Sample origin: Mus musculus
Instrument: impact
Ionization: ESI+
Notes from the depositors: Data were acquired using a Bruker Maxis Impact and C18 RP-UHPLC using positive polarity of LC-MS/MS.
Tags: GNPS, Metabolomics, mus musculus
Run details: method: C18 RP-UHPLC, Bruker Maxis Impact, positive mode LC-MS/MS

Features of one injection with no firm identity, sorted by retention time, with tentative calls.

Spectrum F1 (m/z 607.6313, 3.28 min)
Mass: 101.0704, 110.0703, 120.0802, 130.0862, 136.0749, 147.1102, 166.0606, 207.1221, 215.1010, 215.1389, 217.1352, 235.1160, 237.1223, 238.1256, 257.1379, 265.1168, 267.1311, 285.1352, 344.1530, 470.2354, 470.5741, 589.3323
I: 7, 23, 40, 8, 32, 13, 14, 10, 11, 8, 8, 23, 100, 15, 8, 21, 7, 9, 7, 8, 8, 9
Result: Low-mass fragments fit 130.0862 C6H12NO2+, 110.0703 C5H8N3+, 101.0704 C4H9N2O+. Commonly read as 110.0703 (histidine immonium), though other structures fit.

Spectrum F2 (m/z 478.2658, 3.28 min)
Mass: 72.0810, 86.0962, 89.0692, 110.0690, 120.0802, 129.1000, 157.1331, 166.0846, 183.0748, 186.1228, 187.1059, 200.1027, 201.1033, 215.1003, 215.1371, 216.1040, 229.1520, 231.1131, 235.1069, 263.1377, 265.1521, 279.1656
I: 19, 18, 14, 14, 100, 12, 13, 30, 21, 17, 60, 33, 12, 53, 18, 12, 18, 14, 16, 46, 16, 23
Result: Low-mass fragments fit 157.1331 C8H17N2O+, 86.0962 C5H12N+, 72.0810 C4H10N+. Commonly read as 86.0962 (leucine or isoleucine immonium), though other structures fit.

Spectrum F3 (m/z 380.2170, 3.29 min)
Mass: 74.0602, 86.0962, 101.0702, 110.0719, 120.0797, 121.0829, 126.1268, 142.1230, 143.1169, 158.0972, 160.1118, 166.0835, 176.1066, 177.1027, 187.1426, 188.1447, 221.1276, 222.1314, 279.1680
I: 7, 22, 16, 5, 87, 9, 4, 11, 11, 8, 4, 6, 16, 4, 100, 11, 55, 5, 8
assignment: C3H8NO+, C5H12N+, C4H9N2O+, -, -, -, C8H16N+, -, C7H15N2O+, -, C11H14N+, -, C11H14NO+, -, C9H19N2O2+, -, C12H17N2O2+, -, C15H23N2O3+
Result: Tentatively Thr-Leu-Phe, CC(C)CC(NC(=O)C(N)C(C)O)C(=O)NC(Cc1ccccc1)C(=O)O or a related isomer (C19H29N3O5, [M+H]+). Estimated probability 0.52.
Possible structures for C19H29N3O5 [M+H]+ (probability): Thr-Leu-Phe, CC(C)CC(NC(=O)C(N)C(C)O)C(=O)NC(Cc1ccccc1)C(=O)O (0.10); Thr-Phe-Leu, CC(C)CC(NC(=O)C(Cc1ccccc1)NC(=O)C(N)C(C)O)C(=O)O (0.06); Thr-Phe-Ile, CCC(C)C(NC(=O)C(Cc1ccccc1)NC(=O)C(N)C(C)O)C(=O)O (0.04); Thr-Ile-Phe, CCC(C)C(NC(=O)C(N)C(C)O)C(=O)NC(Cc1ccccc1)C(=O)O (0.04); other (0.76)

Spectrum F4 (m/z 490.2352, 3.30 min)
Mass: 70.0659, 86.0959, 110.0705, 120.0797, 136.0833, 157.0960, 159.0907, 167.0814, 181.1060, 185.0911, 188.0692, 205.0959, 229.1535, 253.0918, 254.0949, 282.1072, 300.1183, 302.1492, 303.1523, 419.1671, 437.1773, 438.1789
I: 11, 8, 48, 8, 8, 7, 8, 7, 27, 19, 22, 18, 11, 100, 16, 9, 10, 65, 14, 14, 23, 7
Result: Low-mass fragments fit 159.0907 C10H11N2+, 86.0959 C5H12N+.

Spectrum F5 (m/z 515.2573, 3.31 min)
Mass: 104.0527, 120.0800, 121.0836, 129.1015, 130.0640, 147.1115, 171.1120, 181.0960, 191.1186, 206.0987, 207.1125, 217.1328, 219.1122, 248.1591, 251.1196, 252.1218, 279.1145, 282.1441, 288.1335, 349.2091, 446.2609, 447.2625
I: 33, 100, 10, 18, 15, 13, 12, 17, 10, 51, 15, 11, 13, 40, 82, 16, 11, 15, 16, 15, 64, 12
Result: Low-mass fragments fit 147.1115 C6H15N2O2+, 130.0640 C9H8N+. Commonly read as 130.0640 (indole methylene), though other structures fit.

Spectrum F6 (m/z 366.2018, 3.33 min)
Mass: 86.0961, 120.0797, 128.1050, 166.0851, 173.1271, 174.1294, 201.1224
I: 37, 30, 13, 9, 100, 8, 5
assignment: C5H12N+, -, -, C9H12NO2+, C8H17N2O2+, -, C9H17N2O3+
Result: Tentatively Ser-Leu-Phe, CC(C)CC(NC(=O)C(N)CO)C(=O)NC(Cc1ccccc1)C(=O)O or a related isomer (C18H27N3O5, [M+H]+). Class: Polypeptides. Estimated probability 0.53.
Possible structures for C18H27N3O5 [M+H]+ (probability): Ser-Leu-Phe, CC(C)CC(NC(=O)C(N)CO)C(=O)NC(Cc1ccccc1)C(=O)O (0.26); Ser-Ile-Phe, CCC(C)C(NC(=O)C(N)CO)C(=O)NC(Cc1ccccc1)C(=O)O (0.07); other (0.67)

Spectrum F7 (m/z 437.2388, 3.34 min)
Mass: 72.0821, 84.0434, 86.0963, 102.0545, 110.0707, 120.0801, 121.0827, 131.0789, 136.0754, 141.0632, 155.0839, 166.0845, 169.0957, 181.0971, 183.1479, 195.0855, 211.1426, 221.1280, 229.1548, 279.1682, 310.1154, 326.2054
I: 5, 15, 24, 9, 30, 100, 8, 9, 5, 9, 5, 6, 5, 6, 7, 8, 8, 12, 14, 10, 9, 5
assignment: -, C4H6NO+, C5H12N+, C4H8NO2+, C5H8N3+, -, -, -, C8H10NO+, -, C12H11+, C9H12NO2+, C8H13N2O2+, C9H13N2O2+, C10H19N2O+, -, C11H19N2O2+, C12H17N2O2+, C11H21N2O3+, C15H23N2O3+, -, C16H28N3O4+
Result: C21H33N4O6+; most likely C21H32N4O6 as [M+H]+. No structure assigned. A better scan would help confirm this. Estimated probability 0.92.

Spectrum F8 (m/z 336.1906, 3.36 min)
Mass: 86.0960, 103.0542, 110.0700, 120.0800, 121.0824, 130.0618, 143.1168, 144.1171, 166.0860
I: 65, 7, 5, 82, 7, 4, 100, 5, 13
assignment: C5H12N+, C8H7+, C5H8N3+, -, -, -, C7H15N2O+, -, C9H12NO2+
Result: Tentatively Gly-Leu-Phe, CC(C)CC(NC(=O)CN)C(=O)NC(Cc1ccccc1)C(=O)O or a related isomer (C17H25N3O4, [M+H]+). Estimated probability 0.52.
Possible structures for C17H25N3O4 [M+H]+ (probability): Gly-Ile-Phe, CCC(C)C(NC(=O)CN)C(=O)NC(Cc1ccccc1)C(=O)O (0.22); Gly-Leu-Phe, CC(C)CC(NC(=O)CN)C(=O)NC(Cc1ccccc1)C(=O)O (0.19); other (0.59)

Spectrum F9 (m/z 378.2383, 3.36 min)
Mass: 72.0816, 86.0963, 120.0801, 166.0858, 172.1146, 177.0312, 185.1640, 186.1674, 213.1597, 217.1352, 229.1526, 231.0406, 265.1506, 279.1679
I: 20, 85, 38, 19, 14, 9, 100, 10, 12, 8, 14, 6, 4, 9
assignment: -, C5H12N+, -, C9H12NO2+, -, -, C10H21N2O+, -, C11H21N2O2+, -, C11H21N2O3+, -, -, C15H23N2O3+ (C5H9NO lost)
Result: Tentatively Val-Ile-Phe, CCC(C)C(NC(=O)C(N)C(C)C)C(=O)NC(Cc1ccccc1)C(=O)O or a related isomer (C20H31N3O4, [M+H]+). Class: Polypeptides. Estimated probability 0.52.
Possible structures for C20H31N3O4 [M+H]+ (probability): Val-Leu-Phe, CC(C)CC(NC(=O)C(N)C(C)C)C(=O)NC(Cc1ccccc1)C(=O)O (0.19); Val-Ile-Phe, CCC(C)C(NC(=O)C(N)C(C)C)C(=O)NC(Cc1ccccc1)C(=O)O (0.08); other (0.73)

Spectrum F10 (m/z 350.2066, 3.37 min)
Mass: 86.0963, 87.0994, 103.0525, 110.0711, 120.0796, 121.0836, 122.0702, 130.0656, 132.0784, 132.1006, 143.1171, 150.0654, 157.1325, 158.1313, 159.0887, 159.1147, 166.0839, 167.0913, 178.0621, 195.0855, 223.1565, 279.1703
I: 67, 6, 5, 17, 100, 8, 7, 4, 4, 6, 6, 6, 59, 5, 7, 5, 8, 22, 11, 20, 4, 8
assignment: C5H12N+, -, -, C5H8N3+, -, -, C6H8N3+, -, -, C6H14NO2+, C7H15N2O+, C7H8N3O+, C8H17N2O+, -, -, -, -, -, C10H10O3+•, -, -, C15H23N2O3+ (C3H5NO lost)
Result: Tentatively Ala-Leu-Phe, CC(C)CC(NC(=O)C(C)N)C(=O)NC(Cc1ccccc1)C(=O)O or a related isomer (C18H27N3O4, [M+H]+). Estimated probability 0.52.
Possible structures for C18H27N3O4 [M+H]+ (probability): Ala-Leu-Phe, CC(C)CC(NC(=O)C(C)N)C(=O)NC(Cc1ccccc1)C(=O)O (0.06); Ala-Ile-Phe, CCC(C)C(NC(=O)C(C)N)C(=O)NC(Cc1ccccc1)C(=O)O (0.05); Ala-Phe-Leu, CC(C)CC(NC(=O)C(Cc1ccccc1)NC(=O)C(C)N)C(=O)O (0.05); Leu-Ala-Phe, CC(C)CC(N)C(=O)NC(C)C(=O)NC(Cc1ccccc1)C(=O)O (0.04); other (0.80)

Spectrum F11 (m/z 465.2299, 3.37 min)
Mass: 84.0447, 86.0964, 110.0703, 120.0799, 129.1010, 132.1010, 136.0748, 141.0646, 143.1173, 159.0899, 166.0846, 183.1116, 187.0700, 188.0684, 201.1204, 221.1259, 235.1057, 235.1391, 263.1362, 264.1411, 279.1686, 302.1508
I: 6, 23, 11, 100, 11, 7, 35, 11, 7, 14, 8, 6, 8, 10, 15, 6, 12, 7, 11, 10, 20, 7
assignment: C4H6NO+, C5H12N+, C5H8N3+, -, C6H13N2O+, C6H14NO2+, C8H10NO+, C6H9N2O2+, C7H15N2O+, C10H11N2+, C9H12NO2+, C9H15N2O2+, C7H11N2O4+, -, -, C12H17N2O2+, C12H15N2O3+, C8H19N4O4+, C14H19N2O3+, -, C15H23N2O3+, -
Result: C22H33N4O7+; most likely C22H32N4O7 as [M+H]+. No structure assigned. Estimated probability 0.86.

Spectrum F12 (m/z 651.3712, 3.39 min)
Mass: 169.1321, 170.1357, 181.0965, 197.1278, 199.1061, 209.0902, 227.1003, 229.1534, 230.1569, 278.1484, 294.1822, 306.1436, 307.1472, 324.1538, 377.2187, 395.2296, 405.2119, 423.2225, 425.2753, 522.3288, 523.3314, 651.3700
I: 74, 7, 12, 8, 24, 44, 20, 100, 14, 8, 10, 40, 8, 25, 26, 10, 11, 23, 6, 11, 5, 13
assignment: C9H17N2O+, -, C9H13N2O2+, C10H17N2O2+, C9H15N2O3+, C10H13N2O3+, C10H15N2O4+, C11H21N2O3+, -, C14H20N3O3+, -, C15H20N3O4+, -, C15H22N3O5+, C21H31NO5+•, C24H31N2O3+, -, C20H31N4O6+, -, -, -, C31H51N6O9+ precursor
Result: Ion formula probably C31H51N6O9+. Estimated probability 0.62.

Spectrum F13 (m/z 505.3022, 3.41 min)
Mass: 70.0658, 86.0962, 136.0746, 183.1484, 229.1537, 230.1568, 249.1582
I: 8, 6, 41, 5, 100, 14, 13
assignment: C4H8N+, C5H12N+, C8H10NO+, C10H19N2O+, C11H21N2O3+, -, C14H21N2O2+
Result: Tentatively CCC(C)C(NC(=O)C1CCCN1C(=O)C(NC(=O)C(N)Cc1ccc(O)cc1)C(C)CC)C(=O)O or a related isomer (C26H40N4O6, [M+H]+). Estimated probability 0.53.

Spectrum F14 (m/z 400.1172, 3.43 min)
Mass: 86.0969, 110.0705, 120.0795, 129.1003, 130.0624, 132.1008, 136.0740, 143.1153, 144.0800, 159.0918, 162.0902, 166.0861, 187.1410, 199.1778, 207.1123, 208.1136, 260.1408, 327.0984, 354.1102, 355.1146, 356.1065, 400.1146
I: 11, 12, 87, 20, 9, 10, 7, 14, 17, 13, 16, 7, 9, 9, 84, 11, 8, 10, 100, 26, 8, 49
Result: Neutral losses: CH2O2 to 354.1102. Low-mass fragments fit 166.0861 C9H12NO2+, 144.0800 C10H10N+, 86.0969 C5H12N+.

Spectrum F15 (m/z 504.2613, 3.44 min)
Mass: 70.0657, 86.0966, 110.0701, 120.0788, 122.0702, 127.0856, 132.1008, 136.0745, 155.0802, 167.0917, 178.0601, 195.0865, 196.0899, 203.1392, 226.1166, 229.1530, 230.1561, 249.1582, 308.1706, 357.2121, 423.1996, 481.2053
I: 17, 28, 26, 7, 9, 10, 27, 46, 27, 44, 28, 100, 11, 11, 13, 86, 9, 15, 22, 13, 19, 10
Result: Low-mass fragments fit 122.0702 C6H8N3+, 110.0701 C5H8N3+, 86.0966 C5H12N+, 70.0657 C4H8N+. Commonly read as 110.0701 (histidine immonium), 86.0966 (leucine or isoleucine immonium), 70.0657 (proline immonium), though other structures fit.

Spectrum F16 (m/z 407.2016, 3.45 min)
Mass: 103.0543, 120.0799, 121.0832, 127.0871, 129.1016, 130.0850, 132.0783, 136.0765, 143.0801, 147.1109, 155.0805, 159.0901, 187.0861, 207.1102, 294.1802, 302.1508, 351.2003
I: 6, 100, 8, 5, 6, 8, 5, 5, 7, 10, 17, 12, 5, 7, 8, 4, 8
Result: Low-mass fragments fit 159.0901 C10H11N2+, 147.1109 C6H15N2O2+, 143.0801 C6H11N2O2+, 103.0543 C8H7+.

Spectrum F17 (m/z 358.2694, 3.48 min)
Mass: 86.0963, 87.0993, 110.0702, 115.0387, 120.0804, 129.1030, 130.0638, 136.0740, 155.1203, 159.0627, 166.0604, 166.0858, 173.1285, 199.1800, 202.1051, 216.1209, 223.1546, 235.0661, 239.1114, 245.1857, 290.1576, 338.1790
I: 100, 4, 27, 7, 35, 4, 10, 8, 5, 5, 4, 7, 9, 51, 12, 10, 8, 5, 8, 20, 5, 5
assignment: C5H12N+, -, C5H8N3+, C5H7O3+, -, -, C9H8N+, C8H10NO+, -, -, C7H8N3O2+, C9H12NO2+, C8H17N2O2+, C11H23N2O+, C9H16NO4+, C10H18NO4+, -, -, -, C12H25N2O3+, -, -
Result: Tentatively Leu-Leu-Ile, CCC(C)C(NC(=O)C(CC(C)C)NC(=O)C(N)CC(C)C)C(=O)O or a related isomer (C18H35N3O4, [M+H]+). Estimated probability 0.51.
Possible structures for C18H35N3O4 [M+H]+ (probability): Leu-leu-leu, CC(C)CC(N)C(=O)NC(CC(C)C)C(=O)NC(CC(C)C)C(=O)O (0.13); Leu-Leu-Ile, CCC(C)C(NC(=O)C(CC(C)C)NC(=O)C(N)CC(C)C)C(=O)O (0.04); Ile-Ile-Ile, CCC(C)C(N)C(=O)NC(C(=O)NC(C(=O)O)C(C)CC)C(C)CC (0.03); other (0.80)

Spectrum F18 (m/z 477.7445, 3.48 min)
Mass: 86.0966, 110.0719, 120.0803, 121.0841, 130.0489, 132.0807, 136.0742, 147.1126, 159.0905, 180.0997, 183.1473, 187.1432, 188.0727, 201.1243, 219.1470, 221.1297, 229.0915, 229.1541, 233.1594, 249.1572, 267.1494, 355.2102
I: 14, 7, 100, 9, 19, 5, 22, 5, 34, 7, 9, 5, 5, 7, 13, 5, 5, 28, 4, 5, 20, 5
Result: Low-mass fragments fit 159.0905 C10H11N2+, 132.0807 C9H10N+, 130.0489 C5H8NO3+, 86.0966 C5H12N+. Commonly read as 159.0905 (tryptophan immonium), though other structures fit.

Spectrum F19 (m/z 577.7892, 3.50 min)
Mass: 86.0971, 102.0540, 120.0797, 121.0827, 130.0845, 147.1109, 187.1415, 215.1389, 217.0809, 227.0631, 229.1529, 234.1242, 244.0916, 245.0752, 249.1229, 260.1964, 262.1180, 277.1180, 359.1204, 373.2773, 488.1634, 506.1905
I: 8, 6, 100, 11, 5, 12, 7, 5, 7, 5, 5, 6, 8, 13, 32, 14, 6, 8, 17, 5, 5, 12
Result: Low-mass fragments fit 147.1109 C6H15N2O2+, 102.0540 C4H8NO2+.

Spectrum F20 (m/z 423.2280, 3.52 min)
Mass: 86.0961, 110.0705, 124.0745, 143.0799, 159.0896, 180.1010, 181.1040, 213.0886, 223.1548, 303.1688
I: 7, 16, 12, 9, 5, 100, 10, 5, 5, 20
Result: Low-mass fragments fit 143.0799 C6H11N2O2+, 86.0961 C5H12N+.

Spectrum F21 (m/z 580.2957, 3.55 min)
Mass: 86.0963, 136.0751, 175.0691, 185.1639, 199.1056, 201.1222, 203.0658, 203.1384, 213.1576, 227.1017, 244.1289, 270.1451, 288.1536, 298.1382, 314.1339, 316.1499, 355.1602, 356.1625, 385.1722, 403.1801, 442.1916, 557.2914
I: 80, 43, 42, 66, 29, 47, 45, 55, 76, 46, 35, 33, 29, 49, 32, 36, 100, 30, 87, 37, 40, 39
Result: Low-mass fragments fit 86.0963 C5H12N+. Commonly read as 86.0963 (leucine or isoleucine immonium), though other structures fit.

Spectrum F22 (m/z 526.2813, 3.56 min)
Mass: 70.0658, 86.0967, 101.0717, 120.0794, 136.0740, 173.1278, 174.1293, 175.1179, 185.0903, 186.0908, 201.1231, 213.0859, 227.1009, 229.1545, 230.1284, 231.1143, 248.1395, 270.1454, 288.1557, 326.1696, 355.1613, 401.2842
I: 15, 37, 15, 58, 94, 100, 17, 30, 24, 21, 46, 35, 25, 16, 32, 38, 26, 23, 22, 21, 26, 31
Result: Low-mass fragments fit 86.0967 C5H12N+. Commonly read as 86.0967 (leucine or isoleucine immonium), though other structures fit.
